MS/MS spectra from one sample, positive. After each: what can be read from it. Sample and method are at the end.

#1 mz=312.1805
74.0244 30 C2H4NO2+
80.0502 14 C5H6N+
88.0399 13 C3H6NO2+
95.0861 26 C7H11+
119.0857 11 C9H11+ (C7H15NO5 lost)
124.0758 11 C7H10NO+ (C9H16O4 lost)
126.0551 12 C6H8NO2+ (C10H18O3 lost)
133.1012 14
152.0704 10 C8H10NO2+ (C8H16O3 lost)
161.0961 31 C11H13O+ (C5H13NO4 lost)
175.1116 13 C12H15O+ (C4H11NO4 lost)
193.1223 21 C12H17O2+ (C4H9NO3 lost)
202.1224 13 C13H16NO+ (C3H10O4 lost)
203.1063 11
220.1330 24 C13H18NO2+ (C3H8O3 lost)
248.1278 28
266.1385 100
267.1419 12
294.0976 11
294.1342 22
294.1704 10 C16H24NO4+ (H2O lost)
312.1805 94 C16H26NO5+ (precursor)
-> The ion is C16H26NO5+. Retention time: 214 s.

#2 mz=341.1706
70.0661 4 C4H8N+
124.0762 4 C7H10NO+
147.0807 3 C10H11O+ (C6H14N2O5 lost)
168.0663 3 C8H10NO3+ (C8H15NO3 lost)
189.0909 3 C12H13O2+ (C4H12N2O4 lost)
232.0980 3 C13H14NO3+ (C3H11NO3 lost)
251.1398 3 C13H19N2O3+ (C3H6O3 lost)
263.1040 3 C13H15N2O4+ (C3H10O2 lost)
278.1021 4
281.1146 3 C13H17N2O5+ (C3H8O lost)
282.1577 13 C14H22N2O4+•
295.1288 4 C14H19N2O5+ (C2H6O lost)
296.1140 4 C14H18NO6+ (C2H7N lost)
305.1086 3
306.0980 3
322.2027 4
323.1240 8
323.1627 5
324.1087 10
324.1463 3 C16H22NO6+ (NH3 lost)
326.1487 4 C15H22N2O6+•
341.1725 100 C16H25N2O6+ (precursor)
-> Likely formula C16H21NO6 ([M+NH4]+, ion C16H25N2O6+). This scan alone may not settle the call. Retention time: 215 s.

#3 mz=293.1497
70.0660 7 C4H8N+
120.0812 3 C8H10N+ (C7H11NO4 lost)
124.0760 2 C7H10NO+ (C8H11NO3 lost)
126.0915 4 C7H12NO+ (C8H9NO3 lost)
130.0864 9 C6H12NO2+ (C9H9NO2 lost)
136.0756 6 C8H10NO+ (C7H11NO3 lost)
204.1022 2 C12H14NO2+ (C3H7NO2 lost)
231.1151 4
232.1335 2 C14H18NO2+ (CH3NO2 lost)
233.1289 5 C13H17N2O2+ (C2H4O2 lost)
243.1117 3
247.1121 3
247.1448 3 C14H19N2O2+ (CH2O2 lost)
248.0928 2 C13H14NO4+ (C2H7N lost)
248.1275 3
258.1133 2 C15H16NO3+ (H2O + NH3 lost)
261.1239 5 C14H17N2O3+ (CH4O lost)
275.1028 6
275.1390 20 C15H19N2O3+ (H2O lost)
276.0877 2
276.1213 6
293.1502 100 C15H21N2O4+ (precursor)
-> Tentative composition C15H21N2O4+. Retention time: 216 s.

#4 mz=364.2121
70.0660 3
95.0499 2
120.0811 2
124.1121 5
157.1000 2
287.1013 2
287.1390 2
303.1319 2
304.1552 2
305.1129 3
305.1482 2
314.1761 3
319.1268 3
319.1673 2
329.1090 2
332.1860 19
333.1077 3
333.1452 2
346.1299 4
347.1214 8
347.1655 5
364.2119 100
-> Tentative composition C20H30NO5+. This scan alone may not settle the call. Retention time: 217 s.

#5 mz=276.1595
84.0450 2 C4H6NO+ (C12H16O2 lost)
84.0815 3 C5H10N+ (C11H12O3 lost)
85.0290 2 C4H5O2+ (C12H17NO lost)
86.0971 3 C5H12N+ (C11H10O3 lost)
98.0604 3 C5H8NO+ (C11H14O2 lost)
102.0554 2 C4H8NO2+ (C12H14O lost)
132.1022 2 C6H14NO2+ (C10H8O lost)
138.0547 2 C7H8NO2+ (C9H14O lost)
176.1440 2 C12H18N+ (C4H4O3 lost)
188.1067 2 C12H14NO+ (C4H8O2 lost)
197.1284 2
216.1013 2
217.0997 2
231.1166 2
245.0914 2
245.1286 3
257.1503 2
258.1092 2
258.1516 4
259.1076 6
259.1445 2
276.1599 100 C16H22NO3+ (precursor)
-> Likely formula C16H21NO3 ([M+H]+, ion C16H22NO3+). This scan alone may not settle the call. Retention time: 217 s.

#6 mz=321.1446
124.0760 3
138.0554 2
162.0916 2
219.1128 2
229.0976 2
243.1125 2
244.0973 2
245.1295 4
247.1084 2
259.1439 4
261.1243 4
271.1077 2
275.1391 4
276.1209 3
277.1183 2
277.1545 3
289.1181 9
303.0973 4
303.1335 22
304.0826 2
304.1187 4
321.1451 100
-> Likely formula C16H20N2O5 ([M+H]+, ion C16H21N2O5+). Retention time: 218 s.

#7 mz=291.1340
59.0500 4 C3H7O+
101.0602 16 C5H9O2+ (C10H10N2O2 lost)
124.0760 4 C7H10NO+ (C8H9NO3 lost)
126.0554 5 C6H8NO2+ (C9H11NO2 lost)
126.0917 11 C7H12NO+ (C8H7NO3 lost)
136.0621 5
136.0759 4 C8H10NO+ (C7H9NO3 lost)
138.0550 8 C7H8NO2+ (C8H11NO2 lost)
163.1115 17 C11H15O+ (C4H4N2O3 lost)
204.1015 4
228.1025 4 C14H14NO2+ (CH5NO2 lost)
230.1183 5 C14H16NO2+ (CH3NO2 lost)
231.1162 6
245.1310 8
246.1108 8
247.1445 6 C14H19N2O2+ (CO2 lost)
259.1088 6 C14H15N2O3+ (CH4O lost)
273.1229 20
273.1611 4
274.1084 8 C15H16NO4+ (NH3 lost)
274.1446 6
291.1343 100 C15H19N2O4+ (precursor)
-> Likely formula C15H18N2O4 ([M+H]+, ion C15H19N2O4+). Retention time: 218 s.

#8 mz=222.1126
58.0661 4 C3H8N+ (C9H8O3 lost)
59.0501 18 C3H7O+ (C9H9NO2 lost)
89.0603 8
91.0548 20 C7H7+ (C5H9NO3 lost)
105.0703 6 C8H9+ (C4H7NO3 lost)
117.0549 24 C5H9O3+ (C7H7N lost)
130.0863 5 C6H12NO2+ (C6H4O lost)
136.0757 11 C8H10NO+ (C4H6O2 lost)
146.0601 5 C9H8NO+ (C3H8O2 lost)
148.0752 4
162.0907 6
163.0867 5
176.0705 7 C10H10NO2+ (C2H6O lost)
176.1069 15 C11H14NO+ (CH2O2 lost)
189.1026 4
190.0863 11 C11H12NO2+ (CH4O lost)
203.1187 5
204.0663 4
204.1019 52 C12H14NO2+ (H2O lost)
204.1365 6
205.1022 4
222.1125 100 C12H16NO3+ (precursor)
-> Likely formula C12H15NO3 ([M+H]+, ion C12H16NO3+). Retention time: 218 s.

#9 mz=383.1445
70.0660 26 C4H8N+
84.0451 22 C4H6NO+
98.0606 23 C5H8NO+
109.0652 22 C7H9O+
122.0095 28 C2H4NO5+
124.0760 23 C7H10NO+
136.0757 23 C8H10NO+
144.0656 46 C6H10NO3+
191.0483 23
305.1126 32 C12H19NO8+•
320.1153 22
333.1098 38 C16H17N2O6+ (CH6O2 lost)
337.1406 28 C16H21N2O6+ (CH2O2 lost)
338.1255 27 C16H20NO7+ (CH3NO lost)
347.1229 31
348.1081 28 C17H18NO7+ (H2O + NH3 lost)
351.1183 44
365.1340 81
365.1747 28
366.1127 56
366.1542 29
383.1443 100 C17H23N2O8+ (precursor)
-> Likely formula C17H22N2O8 ([M+H]+, ion C17H23N2O8+). This scan alone may not settle the call. Retention time: 219 s.

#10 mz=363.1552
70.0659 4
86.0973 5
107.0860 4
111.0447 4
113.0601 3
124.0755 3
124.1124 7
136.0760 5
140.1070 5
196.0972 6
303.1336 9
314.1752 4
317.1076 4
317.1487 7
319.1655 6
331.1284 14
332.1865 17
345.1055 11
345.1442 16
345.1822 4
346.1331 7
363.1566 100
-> Tentative composition C18H23N2O6+. This scan alone may not settle the call. Retention time: 220 s.

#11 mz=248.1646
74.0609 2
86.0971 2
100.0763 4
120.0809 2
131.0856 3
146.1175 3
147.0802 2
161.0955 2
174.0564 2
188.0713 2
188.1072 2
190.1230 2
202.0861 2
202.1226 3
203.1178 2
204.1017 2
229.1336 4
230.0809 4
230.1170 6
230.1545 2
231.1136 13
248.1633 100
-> Losses from the precursor: H2O to 230.1545, C2H6O to 202.1226. Low-mass fragments fit 131.0856 C10H11+, 120.0809 C8H10N+, 100.0763 C5H10NO+, 86.0971 C5H12N+. Retention time: 221 s.

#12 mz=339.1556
70.0660 8 C4H8N+
84.0454 8 C4H6NO+
124.0756 9 C7H10NO+
136.0760 19 C8H10NO+
137.0598 8 C8H9O2+
179.0704 15 C10H11O3+ (C6H12N2O3 lost)
196.0975 15 C10H14NO3+ (C6H9NO3 lost)
232.0981 7 C13H14NO3+ (C3H9NO3 lost)
234.1131 7 C13H16NO3+ (C3H7NO3 lost)
261.1235 9 C14H17N2O3+ (C2H6O3 lost)
262.1087 8 C14H16NO4+ (C2H7NO2 lost)
279.1364 7
280.1191 7 C14H18NO5+ (C2H5NO lost)
289.1183 9 C15H17N2O4+ (CH6O2 lost)
293.1497 8 C15H21N2O4+ (CH2O2 lost)
294.1355 7 C15H20NO5+ (CH3NO lost)
307.1287 23 C15H19N2O5+ (CH4O lost)
321.1078 13
321.1459 33 C16H21N2O5+ (H2O lost)
322.0927 8
322.1355 30
339.1574 100 C16H23N2O6+ (precursor)
-> Likely formula C16H22N2O6 ([M+H]+, ion C16H23N2O6+). Retention time: 222 s.

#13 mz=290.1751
84.0450 2 C4H6NO+
86.0971 3 C5H12N+
98.0607 5 C5H8NO+ (C12H16O2 lost)
99.0446 3 C5H7O2+ (C12H17NO lost)
101.0602 3 C5H9O2+ (C12H15NO lost)
124.0760 2 C7H10NO+ (C10H14O2 lost)
126.0551 2 C6H8NO2+ (C11H16O lost)
138.0549 5 C7H8NO2+ (C10H16O lost)
163.1116 3 C11H15O+ (C6H9NO2 lost)
176.0919 3
202.1229 2 C13H16NO+ (C4H8O2 lost)
203.0828 4
230.1176 4 C14H16NO2+ (C3H8O lost)
231.1132 2
244.1333 2 C15H18NO2+ (C2H6O lost)
245.1309 4
246.1127 2 C14H16NO3+ (C3H8 lost)
259.1082 2
272.1649 4 C17H22NO2+ (H2O lost)
273.1227 8
274.1084 3
290.1753 100 C17H24NO3+ (precursor)
-> Tentative composition C17H24NO3+. Retention time: 222 s.

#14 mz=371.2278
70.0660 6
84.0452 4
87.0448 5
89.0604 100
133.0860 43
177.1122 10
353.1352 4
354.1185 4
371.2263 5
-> Candidate ion formulas, none certain: C16H35O9+ 0.69. The first would be C16H34O9 as [M+H]+. If C16H35O9+: assigned ions: 177.1122 C8H17O4+, 89.0604 C4H9O2+, 87.0448 C4H7O2+. Retention time: 223 s.

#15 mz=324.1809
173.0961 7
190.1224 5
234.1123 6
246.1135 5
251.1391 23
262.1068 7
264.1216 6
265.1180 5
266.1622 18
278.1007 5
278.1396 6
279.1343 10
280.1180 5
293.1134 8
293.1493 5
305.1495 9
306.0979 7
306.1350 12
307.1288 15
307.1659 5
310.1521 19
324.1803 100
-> Tentative composition C17H26NO5+. Another ion of the same compound would help confirm this. Retention time: 224 s.

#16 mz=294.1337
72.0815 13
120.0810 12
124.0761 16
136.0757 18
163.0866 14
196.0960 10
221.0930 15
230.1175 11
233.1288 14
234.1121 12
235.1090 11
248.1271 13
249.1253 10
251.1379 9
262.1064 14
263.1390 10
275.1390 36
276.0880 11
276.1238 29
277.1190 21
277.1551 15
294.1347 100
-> Likely formula C15H19NO5 ([M+H]+, ion C15H20NO5+). Retention time: 224 s.

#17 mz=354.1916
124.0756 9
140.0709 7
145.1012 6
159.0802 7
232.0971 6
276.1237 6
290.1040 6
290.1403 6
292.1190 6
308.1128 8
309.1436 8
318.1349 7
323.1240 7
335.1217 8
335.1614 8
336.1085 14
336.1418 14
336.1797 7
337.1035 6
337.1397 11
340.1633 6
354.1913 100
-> Tentative composition C18H28NO6+. Retention time: 226 s.

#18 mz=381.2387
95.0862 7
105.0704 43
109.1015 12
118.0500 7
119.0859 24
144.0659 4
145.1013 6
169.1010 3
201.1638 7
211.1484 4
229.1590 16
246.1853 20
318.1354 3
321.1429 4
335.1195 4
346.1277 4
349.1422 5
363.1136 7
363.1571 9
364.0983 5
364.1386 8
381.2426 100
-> Candidate ion formulas, none certain: C20H33N2O5+ 0.60. The first would be C20H32N2O5 as [M+H]+. If C20H33N2O5+: fragments: 246.1853 C16H24NO+, 229.1590 C16H21O+, 201.1638 C15H21+, 169.1010 C13H13+, 145.1013 C11H13+, 144.0659 C6H10NO3+, 119.0859 C9H11+, 118.0500 C4H8NO3+, 109.1015 C8H13+, 105.0704 C8H9+, 95.0862 C7H11+. Retention time: 226 s.

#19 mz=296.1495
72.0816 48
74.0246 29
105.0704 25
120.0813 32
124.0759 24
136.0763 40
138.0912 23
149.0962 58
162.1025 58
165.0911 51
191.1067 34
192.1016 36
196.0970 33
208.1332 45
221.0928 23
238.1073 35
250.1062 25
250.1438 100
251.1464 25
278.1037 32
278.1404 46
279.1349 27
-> Losses from the precursor: H2O to 278.1404, CH2O2 to 250.1438. Low-mass fragments fit 162.1025 C9H12N3+, 149.0962 C10H13O+, 136.0763 C8H10NO+, 124.0759 C7H10NO+, 120.0813 C8H10N+, 105.0704 C8H9+, 72.0816 C4H10N+. Retention time: 226 s.

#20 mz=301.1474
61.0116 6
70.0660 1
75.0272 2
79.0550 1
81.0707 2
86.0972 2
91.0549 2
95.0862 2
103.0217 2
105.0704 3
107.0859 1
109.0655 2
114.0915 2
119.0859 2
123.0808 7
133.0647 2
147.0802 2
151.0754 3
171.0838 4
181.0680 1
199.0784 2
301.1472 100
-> Low-mass fragments fit 119.0859 C9H11+, 114.0915 C6H12NO+, 109.0655 C7H9O+, 107.0859 C8H11+, 105.0704 C8H9+, 95.0862 C7H11+, 91.0549 C7H7+, 86.0972 C5H12N+, 81.0707 C6H9+, 79.0550 C6H7+. Retention time: 226 s.

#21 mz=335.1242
70.0659 13 C4H8N+
85.0290 9 C4H5O2+
86.0971 9 C5H12N+
122.0604 9 C7H8NO+
124.0760 9 C7H10NO+
136.0759 9 C8H10NO+ (C8H9NO5 lost)
159.0808 10 C11H11O+ (C5H8N2O5 lost)
161.0961 9 C11H13O+ (C5H6N2O5 lost)
201.0913 11 C13H13O2+ (C3H6N2O4 lost)
261.1242 8 C14H17N2O3+ (C2H2O3 lost)
275.1021 18
275.1377 16
289.1149 9
290.1396 9
291.1342 14 C15H19N2O4+ (CO2 lost)
303.1346 26
317.1120 39
317.1501 37
318.0980 13 C16H16NO6+ (NH3 lost)
318.1368 19
318.1731 8
335.1227 100 C16H19N2O6+ (precursor)
-> The ion is C16H19N2O6+. This scan alone may not settle the call. Retention time: 227 s.

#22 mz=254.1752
59.0501 4 C3H7O+ (C11H17NO2 lost)
96.0812 3 C6H10N+ (C8H14O3 lost)
101.0602 6 C5H9O2+ (C9H15NO lost)
107.0861 3 C8H11+ (C6H13NO3 lost)
114.0918 3 C6H12NO+ (C8H12O2 lost)
117.0550 5 C5H9O3+ (C9H15N lost)
124.0760 3 C7H10NO+ (C7H14O2 lost)
139.0864 3
153.1021 5
180.1016 3 C10H14NO2+ (C4H10O lost)
194.0806 3
194.1175 3 C11H16NO2+ (C3H8O lost)
204.1021 4
208.0965 5
218.1539 10 C14H20NO+ (2 H2O lost)
222.0757 3
236.0916 6
236.1274 8
236.1643 14 C14H22NO2+ (H2O lost)
237.1638 3
240.0867 3
254.1748 100 C14H24NO3+ (precursor)
-> Likely formula C14H23NO3 ([M+H]+, ion C14H24NO3+). Retention time: 227 s.

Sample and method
Source given for the study: environmental samples
Preparation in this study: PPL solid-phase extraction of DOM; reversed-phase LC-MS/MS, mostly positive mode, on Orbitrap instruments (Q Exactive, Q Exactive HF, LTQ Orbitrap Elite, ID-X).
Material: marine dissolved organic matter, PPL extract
Extract: PPL solid-phase extraction
Method: laboratory 12
Data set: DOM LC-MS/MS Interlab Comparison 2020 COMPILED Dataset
Tags: Dissolved Organic Matter, interlab comparison
